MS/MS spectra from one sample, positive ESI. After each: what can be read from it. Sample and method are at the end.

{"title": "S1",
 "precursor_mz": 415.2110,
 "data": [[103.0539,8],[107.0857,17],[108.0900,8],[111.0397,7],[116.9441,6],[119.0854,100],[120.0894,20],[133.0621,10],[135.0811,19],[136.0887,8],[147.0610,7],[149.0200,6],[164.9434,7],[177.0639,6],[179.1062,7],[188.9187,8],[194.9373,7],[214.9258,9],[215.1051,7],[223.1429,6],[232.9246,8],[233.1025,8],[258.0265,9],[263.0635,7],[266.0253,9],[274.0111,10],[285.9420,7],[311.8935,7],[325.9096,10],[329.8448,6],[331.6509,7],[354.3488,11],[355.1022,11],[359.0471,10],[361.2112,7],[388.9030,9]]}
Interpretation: Likely formula C24H30O6 ([M+H]+, ion C24H31O6+). This scan alone may not settle the call. Eluted at 5.6 min.

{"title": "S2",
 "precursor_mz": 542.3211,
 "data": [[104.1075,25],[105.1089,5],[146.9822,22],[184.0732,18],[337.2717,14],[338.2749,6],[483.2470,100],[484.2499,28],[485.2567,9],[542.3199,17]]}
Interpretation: Likely formula C26H50NO7P ([M+Na]+, ion C26H50NNaO7P+). Class: Glycerophospholipids. Eluted at 6.5 min.

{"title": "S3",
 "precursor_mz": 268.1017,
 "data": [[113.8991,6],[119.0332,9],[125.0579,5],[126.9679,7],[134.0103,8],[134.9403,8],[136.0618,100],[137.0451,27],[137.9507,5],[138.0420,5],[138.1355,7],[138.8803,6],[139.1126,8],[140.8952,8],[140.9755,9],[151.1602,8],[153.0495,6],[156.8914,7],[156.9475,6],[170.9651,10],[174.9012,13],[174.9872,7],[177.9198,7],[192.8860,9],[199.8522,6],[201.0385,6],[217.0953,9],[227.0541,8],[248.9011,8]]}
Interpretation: Tentatively Adenosine, Nc1ncnc2c1ncn2C1OC(CO)C(O)C1O or a related isomer (C10H13N5O4, [M+H]+). Class: Purine nucleosides. Eluted at 0.7 min.
Structure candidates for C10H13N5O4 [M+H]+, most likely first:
  Adenosine, Nc1ncnc2c1ncn2C1OC(CO)C(O)C1O, p=28%
  none of these, p=72%

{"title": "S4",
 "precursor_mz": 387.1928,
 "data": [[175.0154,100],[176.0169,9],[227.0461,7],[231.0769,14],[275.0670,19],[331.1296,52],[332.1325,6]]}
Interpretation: Ion formula probably C19H32O6P+. Eluted at 5.8 min.
Structure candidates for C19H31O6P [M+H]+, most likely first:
  CC(C)(C)c1ccc(OP2(=O)OCC(CO)(CO)CO2)c(C(C)(C)C)c1 (in silico), p=18%
  none of these, p=82%

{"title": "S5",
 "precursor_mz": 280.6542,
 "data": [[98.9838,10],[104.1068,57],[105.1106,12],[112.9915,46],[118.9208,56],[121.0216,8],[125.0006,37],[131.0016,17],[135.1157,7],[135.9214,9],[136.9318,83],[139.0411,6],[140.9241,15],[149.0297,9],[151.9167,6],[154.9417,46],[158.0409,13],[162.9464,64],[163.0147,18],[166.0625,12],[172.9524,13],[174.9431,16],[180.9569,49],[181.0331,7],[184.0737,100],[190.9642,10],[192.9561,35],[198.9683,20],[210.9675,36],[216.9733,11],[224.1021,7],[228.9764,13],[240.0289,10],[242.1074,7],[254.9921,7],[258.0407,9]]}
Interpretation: Reads as inorganic or metal-containing ion. This scan alone may not settle the call. Eluted at 7.0 min.

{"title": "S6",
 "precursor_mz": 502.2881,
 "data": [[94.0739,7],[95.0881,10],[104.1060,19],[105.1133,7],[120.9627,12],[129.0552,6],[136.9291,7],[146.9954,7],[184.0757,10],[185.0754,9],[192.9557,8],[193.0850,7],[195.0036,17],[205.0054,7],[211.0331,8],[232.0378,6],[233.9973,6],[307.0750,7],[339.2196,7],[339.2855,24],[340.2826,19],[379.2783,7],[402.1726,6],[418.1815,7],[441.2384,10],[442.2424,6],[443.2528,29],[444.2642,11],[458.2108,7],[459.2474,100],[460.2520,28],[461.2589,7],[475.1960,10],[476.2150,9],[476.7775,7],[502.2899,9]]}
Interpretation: Tentatively the lipid LPE 18:1 (C23H46NO7P, [M+Na]+). Eluted at 7.0 min.

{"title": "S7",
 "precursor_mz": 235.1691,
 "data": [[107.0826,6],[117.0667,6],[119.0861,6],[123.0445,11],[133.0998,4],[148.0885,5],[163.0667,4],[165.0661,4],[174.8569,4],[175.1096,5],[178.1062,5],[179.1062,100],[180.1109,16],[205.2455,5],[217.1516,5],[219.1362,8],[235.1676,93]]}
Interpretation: Likely formula C15H22O2 ([M+H]+, ion C15H23O2+). This scan alone may not settle the call. Eluted at 7.0 min.

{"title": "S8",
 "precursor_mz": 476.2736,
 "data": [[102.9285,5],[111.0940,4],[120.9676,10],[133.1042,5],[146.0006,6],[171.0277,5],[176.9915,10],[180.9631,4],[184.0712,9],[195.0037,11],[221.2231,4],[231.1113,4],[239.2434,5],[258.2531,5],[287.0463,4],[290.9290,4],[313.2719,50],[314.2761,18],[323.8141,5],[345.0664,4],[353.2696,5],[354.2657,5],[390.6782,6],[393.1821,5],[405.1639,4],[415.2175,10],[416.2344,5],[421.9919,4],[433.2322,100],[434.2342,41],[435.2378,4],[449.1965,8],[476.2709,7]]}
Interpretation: Likely the lipid LPE 16:0 (C21H44NO7P, [M+Na]+). Eluted at 6.7 min.

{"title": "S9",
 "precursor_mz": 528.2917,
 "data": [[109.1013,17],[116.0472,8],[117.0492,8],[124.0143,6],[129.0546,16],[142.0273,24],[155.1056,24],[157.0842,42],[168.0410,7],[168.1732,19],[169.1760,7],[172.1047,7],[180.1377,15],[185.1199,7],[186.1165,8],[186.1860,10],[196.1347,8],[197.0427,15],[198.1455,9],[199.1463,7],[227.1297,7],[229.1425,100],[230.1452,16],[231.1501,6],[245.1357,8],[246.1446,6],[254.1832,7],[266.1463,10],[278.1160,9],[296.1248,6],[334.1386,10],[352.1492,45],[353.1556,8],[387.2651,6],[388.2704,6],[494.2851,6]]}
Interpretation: Ion formula probably C23H47NO10P+. Eluted at 6.3 min.

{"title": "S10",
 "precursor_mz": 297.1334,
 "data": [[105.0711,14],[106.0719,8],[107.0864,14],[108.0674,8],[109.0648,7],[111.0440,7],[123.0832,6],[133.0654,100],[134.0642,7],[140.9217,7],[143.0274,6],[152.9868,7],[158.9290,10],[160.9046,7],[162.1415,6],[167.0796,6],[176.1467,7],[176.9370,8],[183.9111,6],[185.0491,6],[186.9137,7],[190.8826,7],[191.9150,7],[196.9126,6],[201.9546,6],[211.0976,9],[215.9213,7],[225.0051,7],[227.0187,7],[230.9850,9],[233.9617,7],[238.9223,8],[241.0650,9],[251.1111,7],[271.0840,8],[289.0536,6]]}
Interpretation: Ion formula probably C15H21O6+. Eluted at 5.4 min.

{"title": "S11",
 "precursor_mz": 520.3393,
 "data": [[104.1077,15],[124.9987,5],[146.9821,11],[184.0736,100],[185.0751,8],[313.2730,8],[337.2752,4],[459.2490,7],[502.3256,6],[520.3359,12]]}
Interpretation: Likely formula C26H50NO7P ([M+H]+, ion C26H51NO7P+). Class: Glycerophospholipids. Eluted at 6.6 min.

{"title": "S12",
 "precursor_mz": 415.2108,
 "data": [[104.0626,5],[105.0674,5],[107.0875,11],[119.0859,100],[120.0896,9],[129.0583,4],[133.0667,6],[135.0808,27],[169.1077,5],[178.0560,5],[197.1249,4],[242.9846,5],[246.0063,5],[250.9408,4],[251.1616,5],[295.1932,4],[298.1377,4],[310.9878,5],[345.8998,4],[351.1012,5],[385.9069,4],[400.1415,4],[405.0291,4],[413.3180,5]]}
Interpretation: Likely formula C24H30O6 ([M+H]+, ion C24H31O6+). This scan alone may not settle the call. Eluted at 5.6 min.

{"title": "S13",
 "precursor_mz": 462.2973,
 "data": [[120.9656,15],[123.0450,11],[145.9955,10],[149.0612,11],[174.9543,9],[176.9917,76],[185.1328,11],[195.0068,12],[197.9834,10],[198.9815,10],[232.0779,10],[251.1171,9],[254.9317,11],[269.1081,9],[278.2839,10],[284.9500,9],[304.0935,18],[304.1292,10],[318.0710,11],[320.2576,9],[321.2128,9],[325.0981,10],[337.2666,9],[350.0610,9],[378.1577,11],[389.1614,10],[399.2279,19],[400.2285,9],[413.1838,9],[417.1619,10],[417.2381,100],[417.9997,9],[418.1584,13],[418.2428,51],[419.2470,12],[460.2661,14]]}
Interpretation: Composition C23H45NO6P+; not identified further. Another ion of the same compound would help confirm this. Some main peaks are unassigned, so the spectrum may be mixed. Eluted at 7.0 min.

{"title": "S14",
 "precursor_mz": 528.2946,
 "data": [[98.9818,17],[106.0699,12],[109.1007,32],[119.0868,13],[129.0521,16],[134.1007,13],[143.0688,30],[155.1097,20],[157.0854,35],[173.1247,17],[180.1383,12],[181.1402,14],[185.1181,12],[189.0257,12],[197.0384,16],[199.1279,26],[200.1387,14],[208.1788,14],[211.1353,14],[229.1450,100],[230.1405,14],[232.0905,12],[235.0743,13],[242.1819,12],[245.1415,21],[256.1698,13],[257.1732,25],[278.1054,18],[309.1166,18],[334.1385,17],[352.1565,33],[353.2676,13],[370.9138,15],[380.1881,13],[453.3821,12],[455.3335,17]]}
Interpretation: Low-mass fragments fit 109.1007 C8H13+. Eluted at 6.2 min.

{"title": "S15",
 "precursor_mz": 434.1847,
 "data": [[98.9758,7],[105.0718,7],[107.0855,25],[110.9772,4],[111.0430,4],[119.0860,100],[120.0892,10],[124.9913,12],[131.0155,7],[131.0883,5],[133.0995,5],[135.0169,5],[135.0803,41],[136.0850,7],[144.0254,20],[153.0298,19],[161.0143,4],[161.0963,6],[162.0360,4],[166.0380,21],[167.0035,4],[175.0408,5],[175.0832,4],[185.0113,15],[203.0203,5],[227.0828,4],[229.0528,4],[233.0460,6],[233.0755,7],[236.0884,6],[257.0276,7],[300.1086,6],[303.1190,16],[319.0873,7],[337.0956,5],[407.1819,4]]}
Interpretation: Low-mass fragments fit 119.0860 C9H11+, 107.0855 C8H11+. Eluted at 5.9 min.

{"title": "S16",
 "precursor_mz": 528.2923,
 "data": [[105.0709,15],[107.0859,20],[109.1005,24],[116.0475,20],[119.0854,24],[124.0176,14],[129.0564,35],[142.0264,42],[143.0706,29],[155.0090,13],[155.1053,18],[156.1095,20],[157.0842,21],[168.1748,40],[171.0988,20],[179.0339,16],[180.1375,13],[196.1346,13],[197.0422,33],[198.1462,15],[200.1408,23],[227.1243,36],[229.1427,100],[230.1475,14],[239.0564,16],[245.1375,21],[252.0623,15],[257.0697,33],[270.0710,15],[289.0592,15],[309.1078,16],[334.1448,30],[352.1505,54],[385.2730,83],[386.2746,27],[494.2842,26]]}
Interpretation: Low-mass fragments fit 168.1748 C11H22N+, 119.0854 C9H11+, 107.0859 C8H11+. Eluted at 6.4 min.

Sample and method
Sample origin: Homo sapiens
Instrument: maXis
Study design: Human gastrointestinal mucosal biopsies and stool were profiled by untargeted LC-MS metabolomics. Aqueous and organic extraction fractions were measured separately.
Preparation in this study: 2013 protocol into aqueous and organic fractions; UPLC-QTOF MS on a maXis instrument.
Method: organic extract, maXis
Material: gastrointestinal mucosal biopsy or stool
Title: Human dataset
Repository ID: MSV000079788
